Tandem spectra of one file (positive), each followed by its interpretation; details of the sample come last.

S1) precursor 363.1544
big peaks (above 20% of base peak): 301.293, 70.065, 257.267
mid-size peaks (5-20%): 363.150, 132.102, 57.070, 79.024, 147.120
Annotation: Tentative composition C18H23N2O6+. This ion alone may not settle the call. The spectrum may be mixed. Retention 55 s. CE 50.

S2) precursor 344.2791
big peaks (above 20% of base peak): 89.060, 85.028 [C4H5O2+], 133.086, 241.235
mid-size peaks (5-20%): 115.057, 177.113, 240.233 [C15H30NO+], 60.081 [C3H10N+], 344.282 [precursor], 130.087 [C6H12NO2+], 57.070 [C4H9+]
small peaks (below 5%): 203.107, 299.205, 144.103
Annotation: Tentative composition C19H38NO4+. Confidence 0.87. The spectrum may be mixed. Retention 58 s. CE 50.

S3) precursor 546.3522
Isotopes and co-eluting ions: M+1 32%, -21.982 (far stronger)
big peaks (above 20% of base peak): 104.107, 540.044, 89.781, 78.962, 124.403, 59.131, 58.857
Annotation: Tentatively the lipid LPC 18:0 (C26H54NO7P, [M+Na]+). Much of the strong signal is not assigned to this ion. Retention 60 s. CE 50.

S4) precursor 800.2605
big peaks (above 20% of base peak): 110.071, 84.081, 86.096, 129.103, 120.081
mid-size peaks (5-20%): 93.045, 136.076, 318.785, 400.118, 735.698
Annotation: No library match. No confident formula. By mass alone: 129.103 C6H13N2O+, 120.081 C8H10N+, 110.071 C5H8N3+, 93.045 C5H5N2+, 86.096 C5H12N+, 84.081 C5H10N+. The spectrum may be mixed. Retention 61 s. CE 50.

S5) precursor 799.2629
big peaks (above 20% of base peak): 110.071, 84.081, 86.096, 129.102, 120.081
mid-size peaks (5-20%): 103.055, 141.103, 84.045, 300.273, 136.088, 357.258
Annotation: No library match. No confident formula. By mass alone: 129.102 C6H13N2O+, 120.081 C8H10N+, 110.071 C5H8N3+, 86.096 C5H12N+, 84.081 C5H10N+, 84.045 C4H6NO+. The spectrum may be mixed. Retention 61 s. CE 50.

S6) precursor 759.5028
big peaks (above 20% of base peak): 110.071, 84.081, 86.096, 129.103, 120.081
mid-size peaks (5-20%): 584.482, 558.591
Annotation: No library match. No confident formula. By mass alone: 120.081 C8H10N+, 110.071 C5H8N3+, 86.096 C5H12N+, 84.081 C5H10N+. The spectrum may be mixed. Retention 61 s. CE 50.

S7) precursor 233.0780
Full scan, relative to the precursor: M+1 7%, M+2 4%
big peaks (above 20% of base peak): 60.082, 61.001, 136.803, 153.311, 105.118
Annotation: The ion is C11H14NaO4+. This ion alone may not settle the call. Much of the strong signal is not assigned to this ion. Retention 61 s. CE 50.

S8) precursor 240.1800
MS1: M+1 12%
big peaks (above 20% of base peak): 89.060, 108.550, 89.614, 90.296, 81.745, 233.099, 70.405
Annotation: The ion is C10H26NO5+. A better scan would help confirm this. Much of the strong signal is not assigned to this ion. Retention 61 s. CE 50.

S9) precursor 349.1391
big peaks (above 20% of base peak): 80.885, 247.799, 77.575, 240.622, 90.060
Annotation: Tentative composition C17H21N2O6+. This ion alone may not settle the call. Much of the strong signal is not assigned to this ion. Retention 96 s. CE 50.

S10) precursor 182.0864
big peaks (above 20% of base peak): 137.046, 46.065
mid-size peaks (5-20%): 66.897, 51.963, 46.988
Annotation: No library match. No confident formula. By mass alone: 46.065 C2H8N+. The spectrum may be mixed. Retention 164 s. CE 50.

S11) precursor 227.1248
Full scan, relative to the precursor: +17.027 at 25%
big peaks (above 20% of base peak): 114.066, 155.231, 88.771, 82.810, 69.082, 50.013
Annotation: Tentative composition C8H15N6O2+. This ion alone may not settle the call. Much of the strong signal is not assigned to this ion. Retention 198 s. CE 50.

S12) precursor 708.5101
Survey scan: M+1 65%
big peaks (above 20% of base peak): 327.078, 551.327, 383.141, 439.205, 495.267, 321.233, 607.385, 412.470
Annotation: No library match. Tentative formulas, best first: C44H71NO4P+ (score 0.19, explains 69%). Retention 208 s. CE 50.

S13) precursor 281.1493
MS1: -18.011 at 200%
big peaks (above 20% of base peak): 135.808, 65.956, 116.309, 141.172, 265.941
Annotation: Tentative composition C14H21N2O4+. This ion alone may not settle the call. Much of the strong signal is not assigned to this ion. Retention 222 s. CE 50.

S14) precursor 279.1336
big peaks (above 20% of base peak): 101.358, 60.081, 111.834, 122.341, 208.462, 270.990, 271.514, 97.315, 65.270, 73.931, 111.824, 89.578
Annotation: Tentative composition C14H19N2O4+. A better scan would help confirm this. Much of the strong signal is not assigned to this ion. Retention 226 s. CE 50.

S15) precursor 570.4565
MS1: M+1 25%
big peaks (above 20% of base peak): 89.060 [C4H9O2+], 348.857, 125.069, 133.085 [C6H13O3+]
Annotation: Tentative composition C29H64NO9+. Confidence 0.56. Retention 226 s. CE 50.

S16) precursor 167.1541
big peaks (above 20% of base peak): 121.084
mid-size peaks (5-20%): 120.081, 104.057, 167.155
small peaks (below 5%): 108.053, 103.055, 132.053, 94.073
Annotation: Tentative composition C10H19N2+. Much of the strong signal is not assigned to this ion. The spectrum may be mixed. Retention 283 s. CE 50.

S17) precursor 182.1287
big peaks (above 20% of base peak): 167.105 [C8H13N3O+•], 96.972, 85.021, 90.058
Annotation: Tentative composition C9H16N3O+. Confidence 0.51. The spectrum may be mixed. Retention 304 s. CE 50.

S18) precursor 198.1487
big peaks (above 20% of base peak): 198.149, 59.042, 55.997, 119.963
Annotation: Tentative composition C11H20NO2+. Retention 319 s. CE 50.

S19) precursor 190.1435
big peaks (above 20% of base peak): 58.065 [C3H8N+], 59.073, 174.206, 48.280, 79.381, 63.342
Annotation: Likely formula C9H19NO3 ([M+H]+, ion C9H20NO3+). Confidence 0.79. The spectrum may be mixed. Retention 363 s. CE 50.

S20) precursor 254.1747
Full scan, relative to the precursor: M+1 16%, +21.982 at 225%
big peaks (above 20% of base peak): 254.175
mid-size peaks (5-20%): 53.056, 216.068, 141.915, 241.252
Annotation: Tentative composition C14H24NO3+. Retention 377 s. CE 50.

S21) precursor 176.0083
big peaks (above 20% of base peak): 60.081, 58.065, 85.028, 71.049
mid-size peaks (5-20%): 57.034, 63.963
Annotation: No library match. No confident formula. The spectrum may be mixed. Retention 428 s. CE 50.

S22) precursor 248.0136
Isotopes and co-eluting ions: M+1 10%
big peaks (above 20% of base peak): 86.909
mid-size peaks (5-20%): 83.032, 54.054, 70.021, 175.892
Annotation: Reads as inorganic or metal-containing ion. Confidence 0.65. Retention 450 s. CE 50.

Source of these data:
Sample origin: Homo sapiens (uninfected)
Acquired on: Thermo Orbitrap Exploris 240
Health: uninfected
Dose: 41 µM
Material: red blood cells
Time: 12 h
This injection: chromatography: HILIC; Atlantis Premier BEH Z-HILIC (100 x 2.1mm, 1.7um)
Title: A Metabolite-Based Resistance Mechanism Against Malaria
